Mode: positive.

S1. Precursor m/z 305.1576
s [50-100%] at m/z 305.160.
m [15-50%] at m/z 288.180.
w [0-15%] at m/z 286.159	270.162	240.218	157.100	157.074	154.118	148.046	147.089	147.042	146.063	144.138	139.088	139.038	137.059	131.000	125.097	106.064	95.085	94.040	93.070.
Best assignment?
The ion is C12H26NaO7+. Another ion of the same compound would help confirm this. Elutes at 159 s.

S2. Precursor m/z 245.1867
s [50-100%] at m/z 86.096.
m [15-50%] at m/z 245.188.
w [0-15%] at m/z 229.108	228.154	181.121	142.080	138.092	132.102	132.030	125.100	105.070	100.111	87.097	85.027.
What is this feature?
Tentatively Leucylleucine, CC(C)CC(N)C(=O)NC(CC(C)C)C(=O)O or a related isomer (C12H24N2O3, [M+H]+). Class: Carboxylic acids and derivatives. A better scan would help confirm this. Estimated probability 0.52. Elutes at 161 s.
Fragment ions: 86.096 C5H12N+; 132.102 C6H14NO2+; 245.188 C12H25N2O3+ (precursor)
Structure candidates for C12H24N2O3 [M+H]+, most likely first: Leucylleucine, CC(C)CC(N)C(=O)NC(CC(C)C)C(=O)O, p=0.19; H-Leu-Ile-OH, CCC(C)C(NC(=O)C(N)CC(C)C)C(=O)O, p=0.09; none of these, p=0.72

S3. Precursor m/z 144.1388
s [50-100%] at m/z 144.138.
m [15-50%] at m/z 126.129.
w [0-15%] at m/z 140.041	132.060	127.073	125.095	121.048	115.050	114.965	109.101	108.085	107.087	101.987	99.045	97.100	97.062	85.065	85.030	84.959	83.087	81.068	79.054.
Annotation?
The ion is C8H18NO+. Elutes at 163 s.

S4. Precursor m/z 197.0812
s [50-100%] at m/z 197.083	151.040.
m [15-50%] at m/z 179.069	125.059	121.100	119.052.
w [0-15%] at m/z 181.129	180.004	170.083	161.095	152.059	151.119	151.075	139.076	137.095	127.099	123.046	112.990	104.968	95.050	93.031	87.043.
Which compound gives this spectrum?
Losses from the precursor: CH3NO to 152.059, CH2O2 to 151.075. Low-mass fragments fit 95.050 C6H7O+, 87.043 C4H7O2+. Elutes at 164 s.

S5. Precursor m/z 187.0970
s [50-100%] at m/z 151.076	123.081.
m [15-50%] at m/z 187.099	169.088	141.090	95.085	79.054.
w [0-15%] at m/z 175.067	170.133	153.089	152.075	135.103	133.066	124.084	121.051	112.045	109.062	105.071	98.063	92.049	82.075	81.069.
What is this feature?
Ion C9H15O4+, likely [M+H]+ of C9H14O4; structure open. A better scan would help confirm this. Estimated probability 0.91. Elutes at 165 s.
Fragment ions: 79.054 C6H7+; 81.069 C6H9+; 95.085 C7H11+ (loss of C2H4O4); 121.051 C4H9O4+ (loss of C5H6); 123.081 C8H11O+ (loss of CH2O2 + H2O); 151.076 C9H11O2+ (loss of 2 H2O); 187.099 C9H15O4+ (precursor)

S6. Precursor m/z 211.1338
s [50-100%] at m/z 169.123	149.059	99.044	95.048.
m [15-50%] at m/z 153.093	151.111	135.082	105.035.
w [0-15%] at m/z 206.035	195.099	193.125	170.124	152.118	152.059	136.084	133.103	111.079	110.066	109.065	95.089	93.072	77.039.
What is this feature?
Ion C12H19O3+, likely [M+H]+ of C12H18O3; structure open. Estimated probability 0.79. Elutes at 165 s.
Fragment ions: 77.039 C6H5+; 95.048 C6H7O+; 99.044 C5H7O2+; 109.065 C7H9O+; 135.082 C9H11O+ (loss of C3H8O2); 149.059 C9H9O2+ (loss of C3H10O); 151.111 C10H15O+ (loss of C2H4O2); 169.123 C10H17O2+ (loss of C2H2O)

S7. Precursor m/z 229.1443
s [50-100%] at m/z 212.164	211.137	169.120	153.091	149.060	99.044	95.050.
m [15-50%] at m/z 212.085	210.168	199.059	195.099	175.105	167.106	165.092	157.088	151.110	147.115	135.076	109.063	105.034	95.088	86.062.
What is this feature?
The ion is C12H21O4+. Elutes at 166 s.

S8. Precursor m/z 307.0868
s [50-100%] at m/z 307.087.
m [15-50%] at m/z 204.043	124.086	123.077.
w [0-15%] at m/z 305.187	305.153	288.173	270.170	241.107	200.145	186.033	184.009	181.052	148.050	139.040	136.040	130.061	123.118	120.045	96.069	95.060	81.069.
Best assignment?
The ion is C13H15N4O3S+. Estimated probability 0.99. Elutes at 167 s.
Fragment ions: 81.069 C6H9+; 95.060 C5H7N2+; 120.045 C7H6NO+; 130.061 C4H8N3O2+; 136.040 C7H6NO2+; 139.040 C7H7O3+; 148.050 C7H6N3O+; 186.033 C6H8N3O2S+; 204.043 C6H10N3O3S+; 241.107 C13H13N4O+ (loss of H2O2S); 307.087 C13H15N4O3S+ (precursor)

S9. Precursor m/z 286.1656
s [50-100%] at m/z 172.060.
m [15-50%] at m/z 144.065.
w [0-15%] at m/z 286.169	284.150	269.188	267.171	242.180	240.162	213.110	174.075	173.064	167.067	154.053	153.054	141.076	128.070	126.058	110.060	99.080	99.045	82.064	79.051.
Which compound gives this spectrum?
Ion C14H24NO5+, likely [M+H]+ of C14H23NO5; structure open. Estimated probability 0.81. Elutes at 168 s.
Fragment ions: 82.064 C5H8N+; 99.045 C5H7O2+; 99.080 C6H11O+; 110.060 C6H8NO+; 128.070 C6H10NO2+; 144.065 C6H10NO3+; 153.054 C8H9O3+; 172.060 C7H10NO4+

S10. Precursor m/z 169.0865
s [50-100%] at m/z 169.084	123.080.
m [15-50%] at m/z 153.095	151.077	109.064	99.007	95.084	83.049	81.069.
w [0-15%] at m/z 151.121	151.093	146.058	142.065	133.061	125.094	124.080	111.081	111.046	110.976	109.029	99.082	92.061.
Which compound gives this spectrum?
Candidate ion formulas, none certain: C9H13O3+ 0.95. If right, neutral C9H12O3, [M+H]+. Assuming C9H13O3+: fragments: 123.080 C8H11O+, 111.081 C7H11O+, 109.064 C7H9O+, 109.029 C6H5O2+, 99.082 C6H11O+, 99.007 C4H3O3+, 95.084 C7H11+, 83.049 C5H7O+, 81.069 C6H9+. Losses from the precursor: CH2O2 to 123.080, C2H4O2 to 109.064. Elutes at 168 s.

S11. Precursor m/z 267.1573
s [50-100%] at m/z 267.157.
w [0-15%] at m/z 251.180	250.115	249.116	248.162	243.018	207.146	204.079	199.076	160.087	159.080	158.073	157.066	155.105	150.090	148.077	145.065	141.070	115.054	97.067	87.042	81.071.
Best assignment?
Ion formula probably C15H23O4+. A better scan would help confirm this. Elutes at 169 s.

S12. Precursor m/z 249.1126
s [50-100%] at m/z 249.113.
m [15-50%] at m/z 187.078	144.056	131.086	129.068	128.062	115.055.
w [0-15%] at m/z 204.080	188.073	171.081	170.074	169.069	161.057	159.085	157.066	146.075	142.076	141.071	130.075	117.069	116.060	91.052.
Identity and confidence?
The ion is C14H17O4+. A better scan would help confirm this. Elutes at 170 s.

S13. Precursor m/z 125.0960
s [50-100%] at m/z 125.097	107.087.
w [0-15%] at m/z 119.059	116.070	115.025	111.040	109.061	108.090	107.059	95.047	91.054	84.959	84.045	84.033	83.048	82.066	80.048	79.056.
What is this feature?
The ion is C8H13O+. A better scan would help confirm this. Elutes at 170 s.

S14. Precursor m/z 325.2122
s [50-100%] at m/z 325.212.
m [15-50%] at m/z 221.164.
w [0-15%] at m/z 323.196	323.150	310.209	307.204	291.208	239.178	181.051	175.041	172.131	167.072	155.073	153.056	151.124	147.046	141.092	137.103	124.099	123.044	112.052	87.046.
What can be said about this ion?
Ion formula probably C17H29N2O4+. A better scan would help confirm this. Elutes at 170 s.

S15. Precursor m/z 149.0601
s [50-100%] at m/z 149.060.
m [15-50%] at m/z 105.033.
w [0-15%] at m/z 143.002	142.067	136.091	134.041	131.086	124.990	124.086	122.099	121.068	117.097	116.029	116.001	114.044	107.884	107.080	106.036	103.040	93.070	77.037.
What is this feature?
Ion C9H9O2+, likely [M+H]+ of C9H8O2; structure open. Estimated probability 0.90. Elutes at 170 s.
Fragment ions: 77.037 C6H5+ (loss of C3H4O2); 93.070 C7H9+ (loss of C2O2); 105.033 C7H5O+ (loss of C2H4O); 149.060 C9H9O2+ (precursor)
Structure candidates for C9H8O2 [M+H]+, most likely first: Vinyl benzoate, C=COC(=O)c1ccccc1, p=0.05; 1-methoxy-2-benzofuran, COc1occ2ccccc12, p=0.05; none of these, p=0.90

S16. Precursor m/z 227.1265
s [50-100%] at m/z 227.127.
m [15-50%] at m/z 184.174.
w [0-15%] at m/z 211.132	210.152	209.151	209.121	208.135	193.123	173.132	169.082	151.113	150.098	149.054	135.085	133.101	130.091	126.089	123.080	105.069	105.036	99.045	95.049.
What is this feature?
Ion formula probably C12H19O4+. A better scan would help confirm this. Elutes at 172 s.

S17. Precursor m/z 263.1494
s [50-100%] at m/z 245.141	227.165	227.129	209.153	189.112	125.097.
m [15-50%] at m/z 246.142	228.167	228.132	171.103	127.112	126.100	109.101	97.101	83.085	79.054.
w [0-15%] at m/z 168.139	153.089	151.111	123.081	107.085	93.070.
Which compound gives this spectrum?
Probably MG 9:1;O2, C12H22O6, as [M+H]+. Estimated probability 0.70. Elutes at 174 s.
Fragment ions: 79.054 C6H7+; 83.085 C6H11+; 93.070 C7H9+; 97.101 C7H13+; 107.085 C8H11+; 109.101 C8H13+; 123.081 C8H11O+; 125.097 C8H13O+; 127.112 C8H15O+; 151.111 C10H15O+; 171.103 C9H15O3+ (loss of C3H8O3); 189.112 C9H17O4+ (loss of C3H6O2); 227.129 C12H19O4+ (loss of 2 H2O)

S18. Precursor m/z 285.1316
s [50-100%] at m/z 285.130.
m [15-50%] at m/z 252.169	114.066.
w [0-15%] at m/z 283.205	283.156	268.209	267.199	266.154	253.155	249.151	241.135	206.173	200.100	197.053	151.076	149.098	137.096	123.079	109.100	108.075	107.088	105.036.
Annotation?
Losses from the precursor: C6H10O5 to 123.079, C6H8O6 to 109.100. Elutes at 175 s.

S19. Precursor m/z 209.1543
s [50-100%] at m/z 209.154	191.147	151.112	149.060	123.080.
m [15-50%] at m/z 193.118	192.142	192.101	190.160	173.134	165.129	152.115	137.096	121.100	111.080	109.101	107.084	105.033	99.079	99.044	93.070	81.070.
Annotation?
The ion is C13H21O2+. Elutes at 176 s.

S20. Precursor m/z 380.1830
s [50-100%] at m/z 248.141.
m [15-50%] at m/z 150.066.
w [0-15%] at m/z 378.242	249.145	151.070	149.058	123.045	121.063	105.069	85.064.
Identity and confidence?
Likely CCCCCC(=O)Cc1cnc2ccn(C3OC(CO)C(O)C3O)c(=O)n12 (C18H25N3O6, [M+H]+). Class: Pyrimidine nucleosides. Estimated probability 0.74. Elutes at 177 s.
Fragment ions: 150.066 C7H8N3O+
Structure candidates for C18H25N3O6 [M+H]+, most likely first: CCCCCC(=O)Cc1cnc2ccn(C3OC(CO)C(O)C3O)c(=O)n12, p=0.74; none of these, p=0.26

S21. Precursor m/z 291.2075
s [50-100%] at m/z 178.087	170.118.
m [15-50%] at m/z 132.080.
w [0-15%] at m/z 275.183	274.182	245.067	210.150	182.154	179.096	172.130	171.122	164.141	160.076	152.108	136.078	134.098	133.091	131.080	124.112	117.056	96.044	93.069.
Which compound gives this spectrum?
Ion formula probably C17H27N2O2+. Estimated probability 0.81. Elutes at 178 s.
Fragment ions: 93.069 C7H9+; 117.056 C8H7N+•; 132.080 C9H10N+; 160.076 C10H10NO+; 170.118 C9H16NO2+; 178.087 C10H12NO2+; 210.150 C12H20NO2+ (loss of C5H7N)

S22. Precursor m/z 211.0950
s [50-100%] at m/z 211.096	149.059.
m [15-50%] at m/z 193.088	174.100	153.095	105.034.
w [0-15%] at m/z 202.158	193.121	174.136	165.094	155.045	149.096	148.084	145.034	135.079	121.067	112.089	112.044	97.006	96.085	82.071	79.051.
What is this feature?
Ion formula probably C9H16NaO4+. A better scan would help confirm this. Elutes at 179 s.

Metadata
Species: Homo sapiens
Instrument: maXis
Recent antibiotic use: <6 months
Material: stool
Extract: ethanol extraction
Clinical group: rotavirus vaccine non-responder
Dataset: CMI - UVA Fecal Metabolomics 10.11.2018
Repository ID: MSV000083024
